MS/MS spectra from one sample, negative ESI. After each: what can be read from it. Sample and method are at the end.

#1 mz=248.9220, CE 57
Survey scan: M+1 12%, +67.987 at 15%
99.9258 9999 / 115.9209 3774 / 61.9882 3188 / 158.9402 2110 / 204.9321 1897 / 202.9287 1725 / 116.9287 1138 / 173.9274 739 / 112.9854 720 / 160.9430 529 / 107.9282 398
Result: Likely inorganic or metal-containing ion. Estimated probability 0.80. Retention 494 s.

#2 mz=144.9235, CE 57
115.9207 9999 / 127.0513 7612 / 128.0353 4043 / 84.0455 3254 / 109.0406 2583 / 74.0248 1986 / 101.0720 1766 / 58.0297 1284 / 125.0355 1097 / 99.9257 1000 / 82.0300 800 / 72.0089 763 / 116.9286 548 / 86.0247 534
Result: Likely metal adduct ion. This scan alone may not settle the call. Estimated probability 0.74. The spectrum may be mixed. Retention 512 s.

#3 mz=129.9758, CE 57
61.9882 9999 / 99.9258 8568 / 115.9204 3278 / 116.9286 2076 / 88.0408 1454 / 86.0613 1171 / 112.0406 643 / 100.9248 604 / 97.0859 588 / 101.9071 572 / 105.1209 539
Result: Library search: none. Formula: undetermined. The spectrum may be mixed. Retention 505 s.

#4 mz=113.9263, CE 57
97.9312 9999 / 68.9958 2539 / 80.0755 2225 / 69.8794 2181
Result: Likely inorganic or metal-containing ion. Estimated probability 0.65. Retention 501 s.

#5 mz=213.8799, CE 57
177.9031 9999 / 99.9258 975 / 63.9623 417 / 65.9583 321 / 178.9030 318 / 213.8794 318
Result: Likely inorganic or metal-containing ion. Estimated probability 0.80. Retention 506 s.

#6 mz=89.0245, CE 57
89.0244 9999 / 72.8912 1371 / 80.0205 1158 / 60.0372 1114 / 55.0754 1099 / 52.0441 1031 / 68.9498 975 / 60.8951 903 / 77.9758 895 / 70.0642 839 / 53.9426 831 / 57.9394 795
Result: Ion formula probably C3H5O3-. Retention 499 s.

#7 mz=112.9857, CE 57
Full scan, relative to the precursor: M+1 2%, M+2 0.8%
68.9958 9999 "CF3- loss of CO2" / 112.9855 428 "C2F3O2- (precursor)"
Result: Likely Trifluoroacetic acid, O=C(O)C(F)(F)F (C2HF3O2, [M-H]-). Likely class: Carboxylic acids and derivatives. This scan alone may not settle the call. Estimated probability 0.72. Retention 507 s.
Candidates for C2HF3O2 [M-H]-, with the chance of each: 0.72 Trifluoroacetic acid, O=C(O)C(F)(F)F; 0.28 something else

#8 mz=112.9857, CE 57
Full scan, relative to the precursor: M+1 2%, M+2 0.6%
68.9958 9999 "CF3- loss of CO2" / 112.9851 494 "C2F3O2- (precursor)"
Result: [M-H]- of C2HF3O2; best candidate, uncertain: Trifluoroacetic acid, O=C(O)C(F)(F)F. Likely class: Carboxylic acids and derivatives. Estimated probability 0.65. Retention 502 s.
Candidates for C2HF3O2 [M-H]-, with the chance of each: 0.65 Trifluoroacetic acid, O=C(O)C(F)(F)F; 0.07 2,2-difluoro-2-hydroxyacetyl fluoride, O=C(F)C(O)(F)F; 0.05 difluoromethyl carbonofluoridate, O=C(F)OC(F)F; 0.23 something else

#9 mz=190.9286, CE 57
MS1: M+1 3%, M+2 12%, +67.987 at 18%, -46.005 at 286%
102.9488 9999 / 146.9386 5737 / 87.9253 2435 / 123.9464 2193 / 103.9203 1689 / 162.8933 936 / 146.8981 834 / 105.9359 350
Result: Likely inorganic or metal-containing ion. Estimated probability 0.80. Retention 505 s.

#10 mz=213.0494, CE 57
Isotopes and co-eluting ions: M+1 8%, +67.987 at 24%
145.0618 9999 "C5H9N2O3- loss of CHNaO2" / 177.9031 4543 / 127.0510 1649 "C5H7N2O2- (*C(=O)C(N)CCC(N)=O)" / 63.9624 1313 / 64.9703 837 / 128.0353 778 "C5H6NO3- loss of CH4NNaO2" / 99.9258 605 / 84.0455 356 / 118.9236 350
Result: Likely Glutamine, NC(=O)CCC(N)C(=O)O (C5H10N2O3, [M-H+HCOONa]-). Likely class: Carboxylic acids and derivatives. This ion alone may not settle the call. Estimated probability 0.81. Retention 511 s.

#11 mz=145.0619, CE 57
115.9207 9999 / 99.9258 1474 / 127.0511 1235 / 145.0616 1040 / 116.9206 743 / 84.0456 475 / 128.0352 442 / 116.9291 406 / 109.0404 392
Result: The ion is C5H9N2O3-. Some main peaks are unassigned, so the spectrum may be mixed. The spectrum may be mixed. Retention 510 s.

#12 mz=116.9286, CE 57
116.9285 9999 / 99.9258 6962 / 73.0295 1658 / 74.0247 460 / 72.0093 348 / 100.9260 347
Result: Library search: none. Formula: undetermined. Retention 495 s.

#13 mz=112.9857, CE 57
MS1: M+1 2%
68.9958 9999 "CF3- loss of CO2" / 112.9854 321 "C2F3O2- (precursor)"
Result: [M-H]- of C2HF3O2; best candidate, uncertain: Trifluoroacetic acid, O=C(O)C(F)(F)F. Likely class: Carboxylic acids and derivatives. This scan alone may not settle the call. Estimated probability 0.59. Retention 497 s.
Candidates for C2HF3O2 [M-H]-, with the chance of each: 0.59 Trifluoroacetic acid, O=C(O)C(F)(F)F; 0.06 2,2-difluoro-2-hydroxyacetyl fluoride, O=C(F)C(O)(F)F; 0.04 3,3,4-trifluorodioxetane, FC1OOC1(F)F; 0.31 something else

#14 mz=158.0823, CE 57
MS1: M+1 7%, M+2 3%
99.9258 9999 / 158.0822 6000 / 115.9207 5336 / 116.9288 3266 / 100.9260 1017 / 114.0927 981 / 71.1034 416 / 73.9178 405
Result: Likely inorganic or metal-containing ion. Estimated probability 0.80. Retention 494 s.

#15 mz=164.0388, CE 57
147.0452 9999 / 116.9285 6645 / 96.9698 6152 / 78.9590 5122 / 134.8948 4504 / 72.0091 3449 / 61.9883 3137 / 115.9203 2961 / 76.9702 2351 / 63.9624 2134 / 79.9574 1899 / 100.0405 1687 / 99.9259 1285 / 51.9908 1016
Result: The ion is C5H10NO3S-. Some main peaks are unassigned, so the spectrum may be mixed. The spectrum may be mixed. Retention 510 s.

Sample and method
Organism listed for the study: Eggerthella lenta
Instrument: Thermo Q Exactive HF hybrid Orbitrap
Run details: material: Bacterial culture supernatant; chromatography: HILIC; ACQUITY UPLC BEH Amide (150 x 2.1mm,1.7um); strain: c
Title: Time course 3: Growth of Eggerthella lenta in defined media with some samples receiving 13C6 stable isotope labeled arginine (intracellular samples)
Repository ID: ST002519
